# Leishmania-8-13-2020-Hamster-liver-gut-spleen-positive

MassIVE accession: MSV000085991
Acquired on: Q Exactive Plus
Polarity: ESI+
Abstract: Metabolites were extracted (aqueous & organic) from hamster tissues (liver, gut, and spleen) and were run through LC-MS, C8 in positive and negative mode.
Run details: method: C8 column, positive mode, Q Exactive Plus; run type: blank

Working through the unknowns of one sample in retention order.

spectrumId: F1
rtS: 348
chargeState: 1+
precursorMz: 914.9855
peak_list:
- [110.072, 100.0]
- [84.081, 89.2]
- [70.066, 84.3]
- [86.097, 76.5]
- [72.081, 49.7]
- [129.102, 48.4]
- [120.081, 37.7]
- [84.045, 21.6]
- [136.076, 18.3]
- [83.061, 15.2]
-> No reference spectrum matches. Formula: undetermined. Fragments with one fitting formula: 110.072 C5H8N3+, 86.097 C5H12N+, 84.081 C5H10N+, 72.081 C4H10N+, 70.066 C4H8N+. Often a marker: 110.072 (histidine immonium), 84.081 (lysine or pipecolate immonium), 70.066 (proline immonium); isomers are possible.

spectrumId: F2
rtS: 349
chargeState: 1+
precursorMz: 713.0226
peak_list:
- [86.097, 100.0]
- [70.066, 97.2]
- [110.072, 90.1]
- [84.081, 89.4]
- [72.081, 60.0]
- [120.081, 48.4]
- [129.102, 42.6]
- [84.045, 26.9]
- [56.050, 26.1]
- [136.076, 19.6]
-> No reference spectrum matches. Formula: undetermined. Fragments with one fitting formula: 110.072 C5H8N3+, 86.097 C5H12N+, 84.081 C5H10N+, 72.081 C4H10N+, 70.066 C4H8N+. Often a marker: 110.072 (histidine immonium), 84.081 (lysine or pipecolate immonium), 70.066 (proline immonium); isomers are possible.

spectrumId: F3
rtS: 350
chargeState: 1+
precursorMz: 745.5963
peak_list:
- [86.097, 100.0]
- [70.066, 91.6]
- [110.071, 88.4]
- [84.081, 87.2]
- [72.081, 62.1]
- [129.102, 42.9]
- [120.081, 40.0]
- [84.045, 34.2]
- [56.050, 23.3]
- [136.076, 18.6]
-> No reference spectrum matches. Formula: undetermined. Fragments with one fitting formula: 110.071 C5H8N3+, 86.097 C5H12N+, 84.081 C5H10N+, 72.081 C4H10N+, 70.066 C4H8N+. Often a marker: 110.071 (histidine immonium), 84.081 (lysine or pipecolate immonium), 70.066 (proline immonium); isomers are possible.

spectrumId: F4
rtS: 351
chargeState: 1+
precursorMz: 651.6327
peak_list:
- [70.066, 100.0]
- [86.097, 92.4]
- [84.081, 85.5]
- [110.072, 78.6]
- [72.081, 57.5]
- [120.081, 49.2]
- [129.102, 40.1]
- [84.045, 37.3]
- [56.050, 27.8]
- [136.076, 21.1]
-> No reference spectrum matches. Formula: undetermined. Fragments with one fitting formula: 110.072 C5H8N3+, 86.097 C5H12N+, 84.081 C5H10N+, 72.081 C4H10N+, 70.066 C4H8N+. Often a marker: 110.072 (histidine immonium), 84.081 (lysine or pipecolate immonium), 70.066 (proline immonium); isomers are possible.

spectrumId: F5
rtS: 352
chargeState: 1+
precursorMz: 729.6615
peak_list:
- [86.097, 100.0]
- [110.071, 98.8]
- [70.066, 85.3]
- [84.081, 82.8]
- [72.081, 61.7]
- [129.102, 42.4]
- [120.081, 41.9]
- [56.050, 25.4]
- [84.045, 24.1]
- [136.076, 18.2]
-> Tentative composition C48H86N2NaO+.

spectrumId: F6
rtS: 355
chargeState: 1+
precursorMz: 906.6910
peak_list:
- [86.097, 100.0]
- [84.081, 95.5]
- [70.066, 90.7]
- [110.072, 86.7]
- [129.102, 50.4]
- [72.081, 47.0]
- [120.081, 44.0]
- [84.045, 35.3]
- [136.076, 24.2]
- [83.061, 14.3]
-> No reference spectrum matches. Formula: undetermined. Fragments with one fitting formula: 110.072 C5H8N3+, 86.097 C5H12N+, 84.081 C5H10N+, 72.081 C4H10N+, 70.066 C4H8N+. Often a marker: 110.072 (histidine immonium), 86.097 (leucine or isoleucine immonium), 84.081 (lysine or pipecolate immonium); isomers are possible.

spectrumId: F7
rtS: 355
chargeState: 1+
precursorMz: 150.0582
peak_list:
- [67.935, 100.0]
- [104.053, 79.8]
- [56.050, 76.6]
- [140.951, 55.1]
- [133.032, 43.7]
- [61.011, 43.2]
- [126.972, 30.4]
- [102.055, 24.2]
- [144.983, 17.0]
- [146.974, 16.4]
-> Best structure, with high confidence: Methionine, CSCCC(N)C(=O)O (C5H11NO2S, [M+H]+). Likely class: Carboxylic acids and derivatives.
Ranked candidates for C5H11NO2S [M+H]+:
  Methionine, CSCCC(N)C(=O)O 0.99
  other 0.01

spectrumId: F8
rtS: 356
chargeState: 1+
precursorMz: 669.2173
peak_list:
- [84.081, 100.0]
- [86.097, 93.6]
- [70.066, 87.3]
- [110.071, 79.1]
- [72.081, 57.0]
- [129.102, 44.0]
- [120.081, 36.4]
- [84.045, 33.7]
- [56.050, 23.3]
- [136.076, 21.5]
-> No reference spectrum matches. Formula: undetermined. Fragments with one fitting formula: 110.071 C5H8N3+, 86.097 C5H12N+, 84.081 C5H10N+, 72.081 C4H10N+, 70.066 C4H8N+. Often a marker: 110.071 (histidine immonium), 86.097 (leucine or isoleucine immonium), 84.081 (lysine or pipecolate immonium); isomers are possible.

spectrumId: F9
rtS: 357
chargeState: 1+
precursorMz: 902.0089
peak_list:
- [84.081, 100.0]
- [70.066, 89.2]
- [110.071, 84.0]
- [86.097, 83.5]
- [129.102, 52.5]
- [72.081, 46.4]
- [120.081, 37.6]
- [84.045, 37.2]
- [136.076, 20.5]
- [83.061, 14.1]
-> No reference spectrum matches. Formula: undetermined. Fragments with one fitting formula: 110.071 C5H8N3+, 86.097 C5H12N+, 84.081 C5H10N+, 72.081 C4H10N+, 70.066 C4H8N+. Often a marker: 110.071 (histidine immonium), 86.097 (leucine or isoleucine immonium), 84.081 (lysine or pipecolate immonium); isomers are possible.

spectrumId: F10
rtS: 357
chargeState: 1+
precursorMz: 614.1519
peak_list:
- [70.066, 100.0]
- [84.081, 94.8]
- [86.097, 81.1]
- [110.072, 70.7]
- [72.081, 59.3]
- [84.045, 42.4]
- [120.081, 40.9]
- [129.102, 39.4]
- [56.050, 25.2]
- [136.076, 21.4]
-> Tentative composition C27H33BrN7O3S+.

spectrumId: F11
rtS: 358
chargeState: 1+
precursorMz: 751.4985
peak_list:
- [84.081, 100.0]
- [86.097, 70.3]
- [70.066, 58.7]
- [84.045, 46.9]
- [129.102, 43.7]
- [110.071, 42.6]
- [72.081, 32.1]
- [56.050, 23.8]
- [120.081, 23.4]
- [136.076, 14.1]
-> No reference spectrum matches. Formula: undetermined. Fragments with one fitting formula: 110.071 C5H8N3+, 86.097 C5H12N+, 84.081 C5H10N+, 84.045 C4H6NO+, 70.066 C4H8N+. Often a marker: 110.071 (histidine immonium), 86.097 (leucine or isoleucine immonium), 84.081 (lysine or pipecolate immonium); isomers are possible.

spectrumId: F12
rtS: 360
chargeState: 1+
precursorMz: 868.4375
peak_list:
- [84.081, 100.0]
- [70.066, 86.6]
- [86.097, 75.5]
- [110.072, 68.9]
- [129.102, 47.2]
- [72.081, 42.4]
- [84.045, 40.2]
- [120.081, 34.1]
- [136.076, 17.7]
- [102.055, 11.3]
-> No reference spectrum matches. Formula: undetermined. Fragments with one fitting formula: 110.072 C5H8N3+, 86.097 C5H12N+, 84.081 C5H10N+, 72.081 C4H10N+, 70.066 C4H8N+. Often a marker: 110.072 (histidine immonium), 86.097 (leucine or isoleucine immonium), 84.081 (lysine or pipecolate immonium); isomers are possible.

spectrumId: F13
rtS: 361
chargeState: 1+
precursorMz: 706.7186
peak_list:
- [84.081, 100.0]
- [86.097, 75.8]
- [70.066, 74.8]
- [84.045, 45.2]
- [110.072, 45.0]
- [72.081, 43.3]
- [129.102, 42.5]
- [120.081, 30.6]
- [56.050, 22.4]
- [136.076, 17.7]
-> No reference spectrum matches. Tentative formulas, best first: C50H92N+ 0.52. Fragments with one fitting formula: 86.097 C5H12N+, 84.081 C5H10N+, 70.066 C4H8N+. Often a marker: 86.097 (leucine or isoleucine immonium), 84.081 (lysine or pipecolate immonium), 70.066 (proline immonium); isomers are possible.

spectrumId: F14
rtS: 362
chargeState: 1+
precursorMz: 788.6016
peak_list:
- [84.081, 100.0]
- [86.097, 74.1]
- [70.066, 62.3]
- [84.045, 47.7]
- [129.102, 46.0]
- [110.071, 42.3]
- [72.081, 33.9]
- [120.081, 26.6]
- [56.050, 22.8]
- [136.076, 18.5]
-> Tentative composition C44H85NO8P+. The selected precursor is its M+2 isotope peak.

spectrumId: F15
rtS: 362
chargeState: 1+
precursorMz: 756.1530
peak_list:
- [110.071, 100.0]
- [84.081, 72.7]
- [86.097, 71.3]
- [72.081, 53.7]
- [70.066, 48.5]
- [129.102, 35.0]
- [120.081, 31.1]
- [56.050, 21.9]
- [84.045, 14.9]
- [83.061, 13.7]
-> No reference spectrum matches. Formula: undetermined. Fragments with one fitting formula: 110.071 C5H8N3+, 86.097 C5H12N+, 84.081 C5H10N+, 72.081 C4H10N+, 70.066 C4H8N+. Often a marker: 110.071 (histidine immonium), 86.097 (leucine or isoleucine immonium), 84.081 (lysine or pipecolate immonium); isomers are possible.

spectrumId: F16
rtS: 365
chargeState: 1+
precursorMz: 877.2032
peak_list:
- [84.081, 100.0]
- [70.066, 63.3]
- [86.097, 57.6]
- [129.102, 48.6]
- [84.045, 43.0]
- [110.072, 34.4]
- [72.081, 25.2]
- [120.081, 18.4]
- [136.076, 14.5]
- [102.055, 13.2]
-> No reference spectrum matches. Formula: undetermined. Fragments with one fitting formula: 110.072 C5H8N3+, 86.097 C5H12N+, 84.081 C5H10N+, 84.045 C4H6NO+, 70.066 C4H8N+. Often a marker: 110.072 (histidine immonium), 86.097 (leucine or isoleucine immonium), 84.081 (lysine or pipecolate immonium); isomers are possible.

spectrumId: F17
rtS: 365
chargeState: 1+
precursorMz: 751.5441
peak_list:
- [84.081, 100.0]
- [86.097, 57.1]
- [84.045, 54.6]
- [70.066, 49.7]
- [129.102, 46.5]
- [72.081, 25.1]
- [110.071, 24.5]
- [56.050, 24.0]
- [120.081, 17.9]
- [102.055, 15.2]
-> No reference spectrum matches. Formula: undetermined. Fragments with one fitting formula: 86.097 C5H12N+, 84.081 C5H10N+, 84.045 C4H6NO+, 72.081 C4H10N+, 70.066 C4H8N+. Often a marker: 86.097 (leucine or isoleucine immonium), 84.081 (lysine or pipecolate immonium), 84.045 (glutamate or glutamine fragment); isomers are possible.

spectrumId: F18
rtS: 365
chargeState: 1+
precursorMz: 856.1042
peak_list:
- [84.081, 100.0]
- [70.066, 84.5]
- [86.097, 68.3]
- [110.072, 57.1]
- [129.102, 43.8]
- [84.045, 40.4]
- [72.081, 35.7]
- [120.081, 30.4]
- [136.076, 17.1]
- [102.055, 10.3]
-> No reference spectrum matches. Formula: undetermined. Fragments with one fitting formula: 110.072 C5H8N3+, 86.097 C5H12N+, 84.081 C5H10N+, 84.045 C4H6NO+, 70.066 C4H8N+. Often a marker: 110.072 (histidine immonium), 86.097 (leucine or isoleucine immonium), 84.081 (lysine or pipecolate immonium); isomers are possible.

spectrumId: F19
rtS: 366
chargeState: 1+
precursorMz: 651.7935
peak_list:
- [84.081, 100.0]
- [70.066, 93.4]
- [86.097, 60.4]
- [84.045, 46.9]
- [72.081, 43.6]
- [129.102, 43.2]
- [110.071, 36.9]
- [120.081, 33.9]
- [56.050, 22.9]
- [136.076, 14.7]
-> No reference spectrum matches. Formula: undetermined. Fragments with one fitting formula: 86.097 C5H12N+, 84.081 C5H10N+, 84.045 C4H6NO+, 72.081 C4H10N+, 70.066 C4H8N+. Often a marker: 86.097 (leucine or isoleucine immonium), 84.081 (lysine or pipecolate immonium), 84.045 (glutamate or glutamine fragment); isomers are possible.

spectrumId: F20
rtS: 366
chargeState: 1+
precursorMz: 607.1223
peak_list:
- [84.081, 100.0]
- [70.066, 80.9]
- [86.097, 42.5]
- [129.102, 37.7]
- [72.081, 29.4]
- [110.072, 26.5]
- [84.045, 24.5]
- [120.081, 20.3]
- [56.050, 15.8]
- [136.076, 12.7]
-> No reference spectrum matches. Formula: undetermined. Fragments with one fitting formula: 86.097 C5H12N+, 84.081 C5H10N+, 84.045 C4H6NO+, 72.081 C4H10N+, 70.066 C4H8N+. Often a marker: 86.097 (leucine or isoleucine immonium), 84.081 (lysine or pipecolate immonium), 84.045 (glutamate or glutamine fragment); isomers are possible.
